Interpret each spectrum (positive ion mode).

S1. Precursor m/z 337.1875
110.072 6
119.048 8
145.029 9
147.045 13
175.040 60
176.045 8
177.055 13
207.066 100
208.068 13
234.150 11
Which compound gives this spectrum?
Tentatively Sinapoylagmatine, COc1cc(C=CC(=O)NCCCCN=C(N)N)cc(OC)c1O (C16H24N4O4, [M+H]+). Likely class: Cinnamic acids and derivatives. (p = 0.64). RT 172 s.
Structure candidates for C16H24N4O4 [M+H]+, most likely first: Sinapoylagmatine, COc1cc(C=CC(=O)NCCCCN=C(N)N)cc(OC)c1O, p=0.64; something else, p=0.36
Fragment ions: 110.072 C5H8N3+; 145.029 C9H5O2+; 147.045 C9H7O2+; 175.040 C10H7O3+; 177.055 C10H9O3+; 207.066 C11H11O4+; 234.150 C14H20NO2+

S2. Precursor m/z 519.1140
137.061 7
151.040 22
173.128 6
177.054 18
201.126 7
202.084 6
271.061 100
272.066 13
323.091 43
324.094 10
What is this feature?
[M+H]+ of C24H22O13; a weak lead is O=C(O)CC(=O)OCC1OC(Oc2cc(O)c3c(=O)cc(-c4ccc(O)cc4)oc3c2)C(O)C(O)C1O or something close to it. (p = 0.56). RT 195 s.
Fragment ions: 137.061 C8H9O2+; 151.040 C8H7O3+; 271.061 C15H11O5+

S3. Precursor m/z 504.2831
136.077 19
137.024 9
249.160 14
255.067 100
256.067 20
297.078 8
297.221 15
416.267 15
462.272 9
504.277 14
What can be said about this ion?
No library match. No confident formula. RT 215 s.

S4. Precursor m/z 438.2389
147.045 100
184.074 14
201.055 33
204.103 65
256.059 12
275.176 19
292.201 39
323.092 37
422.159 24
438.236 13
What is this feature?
Likely Dicoumaroyl Spermidine, O=C(C=Cc1ccc(O)cc1)NCCCCNCCCNC(=O)C=Cc1ccc(O)cc1 (C25H31N3O4, [M+H]+). (p = 0.72). RT 195 s.
Structure candidates for C25H31N3O4 [M+H]+, most likely first: Dicoumaroyl Spermidine, O=C(C=Cc1ccc(O)cc1)NCCCCNCCCNC(=O)C=Cc1ccc(O)cc1, p=0.72; O=C1CC(c2ccc(O)cc2)NCCCN(C(=O)C=Cc2ccc(O)cc2)CCCCN1, p=0.07; something else, p=0.21
Fragment ions: 147.045 C9H7O2+ coumaroyl acylium; 184.074 C9H12O4+•; 201.055 C12H9O3+; 204.103 C12H14NO2+; 275.176 C16H23N2O2+; 438.236 C25H32N3O4+ precursor

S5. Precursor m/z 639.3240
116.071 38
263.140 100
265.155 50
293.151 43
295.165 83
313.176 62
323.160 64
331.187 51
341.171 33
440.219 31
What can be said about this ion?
Tentative composition C30H47N4O11+. (p = 0.64). RT 200 s.
Structure candidates for C30H46N4O11 [M+H]+, most likely first: CC(C)CC(NC(=O)C(NCC(=O)C(O)C(O)C(O)CO)C(C)O)C(=O)NC(Cc1ccccc1)C(=O)N1CCCC1C(=O)O (in silico), p=0.14; something else, p=0.86
Fragment ions: 116.071 C5H10NO2+; 263.140 C14H19N2O3+; 265.155 C14H21N2O3+; 293.151 C15H21N2O4+; 295.165 C15H23N2O4+; 313.176 C15H25N2O5+; 323.160 C16H23N2O5+; 331.187 C15H27N2O6+; 341.171 C16H25N2O6+; 440.219 C21H32N2O8+•

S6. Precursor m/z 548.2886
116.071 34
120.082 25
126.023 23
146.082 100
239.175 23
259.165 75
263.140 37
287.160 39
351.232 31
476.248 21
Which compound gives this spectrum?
Ion C26H46NO9S+, likely [M+H]+ of C26H45NO9S; structure open. Likely class: Steroids and steroid derivatives. (p = 0.89). RT 210 s.
Fragment ions: 116.071 C5H10NO2+; 120.082 C8H10N+; 126.023 C2H8NO3S+; 146.082 C6H12NO3+; 351.232 C24H31O2+; 476.248 C26H38NO5S+ (loss of H8O4)

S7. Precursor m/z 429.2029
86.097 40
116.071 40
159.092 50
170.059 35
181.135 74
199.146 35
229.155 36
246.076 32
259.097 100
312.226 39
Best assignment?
Tentative composition C23H29N2O6+. This scan alone may not settle the call. (p = 0.76). RT 187 s.
Fragment ions: 86.097 C5H12N+; 116.071 C5H10NO2+; 159.092 C10H11N2+; 170.059 C8H10O4+•; 181.135 C10H17N2O+; 199.146 C10H19N2O2+; 229.155 C11H21N2O3+; 259.097 C15H15O4+

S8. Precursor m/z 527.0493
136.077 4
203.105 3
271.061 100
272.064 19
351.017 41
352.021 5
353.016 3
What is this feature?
[M+H]+ of C21H18O14S; a weak lead is O=C(O)C1OC(Oc2cc(O)c3c(=O)cc(-c4ccc(OS(=O)(=O)O)cc4)oc3c2)C(O)C(O)C1O or something close to it. (p = 0.51). RT 175 s.
Structure candidates for C21H18O14S [M+H]+, most likely first: O=C(O)C1OC(Oc2cc(O)c3c(=O)cc(-c4ccc(OS(=O)(=O)O)cc4)oc3c2)C(O)C(O)C1O, p=0.35; O=C(O)C1OC(Oc2cc(O)c3c(=O)c(-c4ccc(OS(=O)(=O)O)cc4)coc3c2)C(O)C(O)C1O, p=0.09; O=C(O)C1OC(Oc2ccc(-c3coc4cc(OS(=O)(=O)O)cc(O)c4c3=O)cc2)C(O)C(O)C1O, p=0.05; something else, p=0.51
Fragment ions: 271.061 C15H11O5+; 351.017 C15H11O8S+

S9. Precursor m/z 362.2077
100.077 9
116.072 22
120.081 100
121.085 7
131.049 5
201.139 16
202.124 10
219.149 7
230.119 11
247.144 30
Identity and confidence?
[M+H]+ of C19H27N3O4; a weak lead is Val-Phe-Pro, CC(C)C(N)C(=O)NC(Cc1ccccc1)C(=O)N1CCCC1C(=O)O or something close to it. Likely class: Carboxylic acids and derivatives. (p = 0.52). RT 179 s.
Structure candidates for C19H27N3O4 [M+H]+, most likely first: Val-Phe-Pro, CC(C)C(N)C(=O)NC(Cc1ccccc1)C(=O)N1CCCC1C(=O)O, p=0.07; Phe-Val-Pro, CC(C)C(NC(=O)C(N)Cc1ccccc1)C(=O)N1CCCC1C(=O)O, p=0.05; something else, p=0.88
Fragment ions: 100.077 C5H10NO+; 116.072 C5H10NO2+; 120.081 C8H10N+; 131.049 C9H7O+; 201.139 C13H17N2+; 202.124 C13H16NO+; 219.149 C13H19N2O+; 230.119 C14H16NO2+; 247.144 C14H19N2O2+

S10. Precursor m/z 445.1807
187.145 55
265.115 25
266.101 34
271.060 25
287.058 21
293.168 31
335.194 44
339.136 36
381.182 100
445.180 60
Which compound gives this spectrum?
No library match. No confident formula. RT 193 s.

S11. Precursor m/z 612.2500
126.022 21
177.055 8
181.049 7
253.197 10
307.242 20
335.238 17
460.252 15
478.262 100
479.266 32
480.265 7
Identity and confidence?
Ion C26H46NO11S2+, likely [M+H]+ of C26H45NO11S2; structure open. Likely class: Steroids and steroid derivatives. (p = 0.86). RT 219 s.
Fragment ions: 126.022 C2H8NO3S+; 177.055 C10H9O3+; 181.049 C9H9O4+; 253.197 C19H25+; 307.242 C23H31+; 335.238 C24H31O+; 460.252 C23H40O7S+•

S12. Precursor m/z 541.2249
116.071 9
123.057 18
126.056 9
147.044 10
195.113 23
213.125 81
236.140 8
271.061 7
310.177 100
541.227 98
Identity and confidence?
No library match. No confident formula. By mass alone: 126.056 C6H8NO2+, 116.071 C5H10NO2+. RT 174 s.

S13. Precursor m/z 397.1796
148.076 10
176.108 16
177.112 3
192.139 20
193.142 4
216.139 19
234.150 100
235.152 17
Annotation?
Tentative composition C19H29N2O5S+. (p = 0.56). RT 216 s.
Fragment ions: 148.076 C9H10NO+; 176.108 C11H14NO+; 192.139 C12H18NO+; 216.139 C14H18NO+; 234.150 C14H20NO2+

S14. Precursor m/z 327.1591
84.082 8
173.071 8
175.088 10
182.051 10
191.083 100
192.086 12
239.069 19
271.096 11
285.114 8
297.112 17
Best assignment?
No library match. No confident formula. Mass differences fit C4H8 to 271.096. By mass alone: 84.082 C5H10N+. RT 166 s.

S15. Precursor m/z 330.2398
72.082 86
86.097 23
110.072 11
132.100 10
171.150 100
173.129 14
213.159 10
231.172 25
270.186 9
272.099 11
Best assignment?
Ion C16H32N3O4+, likely [M+H]+ of C16H31N3O4; structure open. This scan alone may not settle the call. (p = 0.71). RT 171 s.
Structure candidates for C16H31N3O4 [M+H]+, most likely first: Val-Val-Ile, CCC(C)C(NC(=O)C(NC(=O)C(N)C(C)C)C(C)C)C(=O)O, p=0.11; Val-Val-Leu, CC(C)CC(NC(=O)C(NC(=O)C(N)C(C)C)C(C)C)C(=O)O, p=0.04; something else, p=0.85
Fragment ions: 72.082 C4H10N+; 86.097 C5H12N+; 110.072 C5H8N3+; 171.150 C9H19N2O+; 173.129 C8H17N2O2+; 231.172 C11H23N2O3+ (loss of C5H9NO)

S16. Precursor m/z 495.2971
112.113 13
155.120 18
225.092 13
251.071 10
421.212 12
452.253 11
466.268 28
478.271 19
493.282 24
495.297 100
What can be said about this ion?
Ion formula C28H39N4O4+; adduct and structure open. This scan alone may not settle the call. RT 170 s.

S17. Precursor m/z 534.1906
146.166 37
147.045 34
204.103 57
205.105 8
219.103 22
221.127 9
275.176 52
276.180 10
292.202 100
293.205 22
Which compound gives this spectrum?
Ion C25H32N3O8S+, likely [M+H]+ of C25H31N3O8S; structure open. Likely class: Organic sulfuric acids and derivatives. (p = 0.88). RT 190 s.
Structure candidates for C25H31N3O8S [M+H]+, most likely first: O=C(C=Cc1ccc(O)cc1)NCCCCNCCCNC(=O)C=Cc1ccc(O)c(OS(=O)(=O)O)c1 (in silico), p=0.12; O=C(C=Cc1ccc(O)cc1)NCCCCNCCCNC(=O)C=Cc1ccc(OS(=O)(=O)O)c(O)c1 (in silico), p=0.05; something else, p=0.83
Fragment ions: 146.166 C7H20N3+; 147.045 C9H7O2+; 204.103 C12H14NO2+; 219.103 C13H15O3+; 275.176 C16H23N2O2+; 292.202 C16H26N3O2+

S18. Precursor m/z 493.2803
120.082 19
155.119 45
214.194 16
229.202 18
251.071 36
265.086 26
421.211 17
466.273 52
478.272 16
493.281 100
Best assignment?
Ion C28H37N4O4+, likely [M+H]+ of C28H36N4O4; structure open. This scan alone may not settle the call. (p = 0.79). RT 169 s.
Structure candidates for C28H36N4O4 [M+H]+, most likely first: O=C1C2c3cc(ccc3OC2c2ccc(O)cc2)C2CC(O)=NCCCN1CCCCNCCCN2, p=0.25; O=C1CC2NCCCNCCCCN(CCCN1)C(=O)C=Cc1ccc(O)c(c1)Oc1ccc2cc1, p=0.09; O=C1CC2NCCCNCCCCN(CCCN1)C(=O)C1c3c(cccc32)OC1c1ccc(O)cc1, p=0.08; O=C1CC2NCCCCNCCCN(CCCN1)C(=O)C1c3cc2ccc3OC1c1ccc(O)cc1, p=0.04; something else, p=0.54
Fragment ions: 120.082 C8H10N+; 155.119 C8H15N2O+; 229.202 C11H25N4O+; 251.071 C16H11O3+; 265.086 C15H11N3O2+•; 466.273 C27H36N3O4+ (loss of HCN); 493.281 C28H37N4O4+ precursor

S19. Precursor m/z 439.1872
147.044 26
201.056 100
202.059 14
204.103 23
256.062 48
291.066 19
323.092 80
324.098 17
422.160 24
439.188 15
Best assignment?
Ion C24H27N2O6+, likely [M+H]+ of C24H26N2O6; structure open. (p = 0.83). RT 197 s.
Fragment ions: 147.044 C9H7O2+; 201.056 C12H9O3+; 204.103 C12H14NO2+; 256.062 C14H10NO4+; 291.066 C18H11O4+; 323.092 C19H15O5+; 439.188 C24H27N2O6+ precursor

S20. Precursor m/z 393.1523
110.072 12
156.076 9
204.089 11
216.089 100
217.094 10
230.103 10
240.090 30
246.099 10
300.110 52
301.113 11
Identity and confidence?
Tentatively COC(=O)NC(C(=O)OC)C(O)Cc1c(C)nc2n(C)c3nc[nH]c3c(=O)n12 (C16H20N6O6, [M+H]+). (p = 0.61). RT 169 s.
Structure candidates for C16H20N6O6 [M+H]+, most likely first: COC(=O)NC(C(=O)OC)C(O)Cc1c(C)nc2n(C)c3nc[nH]c3c(=O)n12, p=0.61; COC(=O)NC(CC(O)c1c(C)nc2n(C)c3nc[nH]c3c(=O)n12)C(=O)OC (in silico), p=0.03; something else, p=0.36
Fragment ions: 110.072 C5H8N3+; 204.089 C9H10N5O+; 216.089 C10H10N5O+; 230.103 C10H16NO5+; 240.090 C12H10N5O+; 300.110 C14H14N5O3+ (loss of C2H7NO3)

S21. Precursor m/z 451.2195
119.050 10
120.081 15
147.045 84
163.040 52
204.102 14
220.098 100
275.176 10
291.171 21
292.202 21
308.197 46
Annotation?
Ion C21H31N4O7+, likely [M+H]+ of C21H30N4O7; structure open. Likely class: Polypeptides. This scan alone may not settle the call. (p = 0.93). RT 189 s.
Structure candidates for C21H30N4O7 [M+H]+, most likely first: CC(C)CC(NC(=O)CNC(=O)C(CC(=O)O)NC(=O)C(N)Cc1ccccc1)C(=O)O (in silico), p=0.13; CCC(C)C(NC(=O)CNC(=O)C(CC(=O)O)NC(=O)C(N)Cc1ccccc1)C(=O)O (in silico), p=0.05; something else, p=0.82
Fragment ions: 119.050 C8H7O+; 120.081 C8H10N+; 147.045 C9H7O2+; 163.040 C9H7O3+; 204.102 C12H14NO2+; 220.098 C12H14NO3+; 275.176 C16H23N2O2+; 291.171 C16H23N2O3+; 292.202 C16H26N3O2+; 308.197 C16H26N3O3+

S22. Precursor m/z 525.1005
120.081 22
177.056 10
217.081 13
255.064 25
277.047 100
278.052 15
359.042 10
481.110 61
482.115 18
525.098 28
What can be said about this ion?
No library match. No confident formula. Mass differences fit CO2 to 481.110. By mass alone: 120.081 C8H10N+. RT 208 s.

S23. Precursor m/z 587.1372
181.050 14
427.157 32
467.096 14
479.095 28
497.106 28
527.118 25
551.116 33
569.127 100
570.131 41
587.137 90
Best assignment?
[M+Na]+ of C26H28O14; probably Schaftoside, O=c1cc(-c2ccc(O)cc2)oc2c(C3OCC(O)C(O)C3O)c(O)c(C3OC(CO)C(O)C(O)C3O)c(O)c12 or a near isomer. Likely class: Flavonoids. (p = 0.72). RT 185 s.
Structure candidates for C26H28O14 [M+Na]+, most likely first: Schaftoside, O=c1cc(-c2ccc(O)cc2)oc2c(C3OCC(O)C(O)C3O)c(O)c(C3OC(CO)C(O)C(O)C3O)c(O)c12, p=0.36; Isoschaftoside, O=c1cc(-c2ccc(O)cc2)oc2c(C3OC(CO)C(O)C(O)C3O)c(O)c(C3OCC(O)C(O)C3O)c(O)c12, p=0.15; Apigenin 6-C-glucoside 8-C-arabinoside, O=c1cc(-c2ccc(O)cc2)oc2c(C3OC(CO)C(O)C3O)c(O)c(C3OC(CO)C(O)C(O)C3O)c(O)c12, p=0.11; COc1ccc(-c2cc(=O)c3c(O)c(C4OCC(O)C(O)C4O)c(O)c(C4OCC(O)C(O)C4O)c3o2)cc1O, p=0.05; O=c1cc(-c2ccc(O)cc2)oc2c(C3OC(CO)C(O)C(O)C3O)c(O)c(C3OC(CO)C(O)C3O)c(O)c12, p=0.03; something else, p=0.30
Fragment ions: 181.050 C9H9O4+; 467.096 C22H20NaO10+; 479.095 C23H20NaO10+; 497.106 C23H22NaO11+ (loss of C3H6O3); 527.118 C24H24NaO12+ (loss of C2H4O2); 569.127 C26H26NaO13+ (loss of H2O); 587.137 C26H28NaO14+ precursor

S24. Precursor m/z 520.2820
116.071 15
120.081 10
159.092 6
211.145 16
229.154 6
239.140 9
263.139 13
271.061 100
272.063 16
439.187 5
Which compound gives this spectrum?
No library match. Candidate ion formulas, none certain: C30H38N3O5+ (92% of fragment height). By mass alone: 159.092 C10H11N2+, 120.081 C8H10N+, 116.071 C5H10NO2+. RT 202 s.

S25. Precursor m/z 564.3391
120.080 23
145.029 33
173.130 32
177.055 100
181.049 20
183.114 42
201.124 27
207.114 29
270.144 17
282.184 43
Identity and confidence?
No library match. No confident formula. RT 217 s.

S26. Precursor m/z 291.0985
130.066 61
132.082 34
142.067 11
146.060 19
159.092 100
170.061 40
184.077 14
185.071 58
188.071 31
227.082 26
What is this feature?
Tentatively Malonyltryptophan, O=C(O)CC(=O)NC(Cc1c[nH]c2ccccc12)C(=O)O (C14H14N2O5, [M+H]+). Likely class: Carboxylic acids and derivatives. (p = 0.67). RT 184 s.
Structure candidates for C14H14N2O5 [M+H]+, most likely first: Malonyltryptophan, O=C(O)CC(=O)NC(Cc1c[nH]c2ccccc12)C(=O)O, p=0.67; something else, p=0.33
Fragment ions: 130.066 C9H8N+; 132.082 C9H10N+; 142.067 C10H8N+; 146.060 C9H8NO+; 159.092 C10H11N2+; 170.061 C11H8NO+; 184.077 C12H10NO+; 185.071 C11H9N2O+; 188.071 C11H10NO2+; 227.082 C13H11N2O2+ (loss of CH2O2 + H2O)

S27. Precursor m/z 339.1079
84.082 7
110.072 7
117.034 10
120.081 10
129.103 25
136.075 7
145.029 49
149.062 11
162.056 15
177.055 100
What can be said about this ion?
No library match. No confident formula. Mass differences fit C6H10O5 to 177.055. By mass alone: 120.081 C8H10N+. RT 178 s.

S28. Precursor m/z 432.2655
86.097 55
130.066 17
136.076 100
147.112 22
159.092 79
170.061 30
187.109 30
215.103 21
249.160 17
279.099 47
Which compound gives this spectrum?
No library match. No confident formula. By mass alone: 159.092 C10H11N2+, 130.066 C9H8N+, 86.097 C5H12N+. RT 206 s.

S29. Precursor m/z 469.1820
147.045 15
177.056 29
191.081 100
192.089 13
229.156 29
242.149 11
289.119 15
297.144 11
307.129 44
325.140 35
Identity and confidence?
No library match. No confident formula. Mass differences fit C6H10O5 to 307.129, C6H12O6 to 289.119. RT 198 s.

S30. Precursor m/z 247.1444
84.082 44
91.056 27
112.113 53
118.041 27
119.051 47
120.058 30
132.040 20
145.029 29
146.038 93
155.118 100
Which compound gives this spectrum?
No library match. No confident formula. By mass alone: 112.113 C7H14N+. RT 178 s.

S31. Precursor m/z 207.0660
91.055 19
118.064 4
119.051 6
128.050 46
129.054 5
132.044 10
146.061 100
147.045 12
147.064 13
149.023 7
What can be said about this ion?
Probably not a sample metabolite as such: calcium adduct ion, CaC5H15N2O4+. (p = 0.69). RT 205 s.

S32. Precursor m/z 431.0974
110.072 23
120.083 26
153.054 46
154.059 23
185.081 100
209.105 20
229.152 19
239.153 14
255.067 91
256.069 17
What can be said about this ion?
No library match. No confident formula. Mass differences fit C6H8O6 to 255.067. RT 183 s.

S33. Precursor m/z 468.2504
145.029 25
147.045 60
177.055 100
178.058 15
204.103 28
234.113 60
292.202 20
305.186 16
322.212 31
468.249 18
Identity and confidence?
[M+H]+ of C26H33N3O5; a weak lead is COc1cc(C=CC(=O)NCCCCN(CCCN)C(=O)C=Cc2ccc(O)cc2)ccc1O or something close to it. Likely class: Cinnamic acids and derivatives. (p = 0.53). RT 204 s.
Structure candidates for C26H33N3O5 [M+H]+, most likely first: COc1cc(C=CC(=O)NCCCCN(CCCN)C(=O)C=Cc2ccc(O)cc2)ccc1O, p=0.12; COc1cc(C=CC(=O)NCCCCNCCCNC(=O)C=Cc2ccc(O)cc2)ccc1O, p=0.11; COc1cc(C=CC(=O)N(CCCCN)CCCNC(=O)C=Cc2ccc(O)cc2)ccc1O, p=0.10; COc1cc(C=CC(=O)NCCCNCCCCNC(=O)C=Cc2ccc(O)cc2)ccc1O, p=0.05; something else, p=0.62
Fragment ions: 145.029 C9H5O2+; 147.045 C9H7O2+; 177.055 C10H9O3+; 204.103 C12H14NO2+; 234.113 C13H16NO3+; 292.202 C16H26N3O2+; 305.186 C17H25N2O3+; 322.212 C17H28N3O3+; 468.249 C26H34N3O5+ precursor

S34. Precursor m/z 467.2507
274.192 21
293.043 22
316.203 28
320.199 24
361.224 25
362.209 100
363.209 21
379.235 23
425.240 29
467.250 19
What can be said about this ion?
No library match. No confident formula. Mass differences fit C2H2O to 425.240. RT 202 s.

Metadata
Organism: Mus musculus
Mass spectrometer: maXis
Health: healthy
Treatment: Salmonella infection
Sex: male
Method: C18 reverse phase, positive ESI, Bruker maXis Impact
Material: feces
Extract: 50% methanol
Time: day 0
Project: SEED - Mouse Fecal Samples
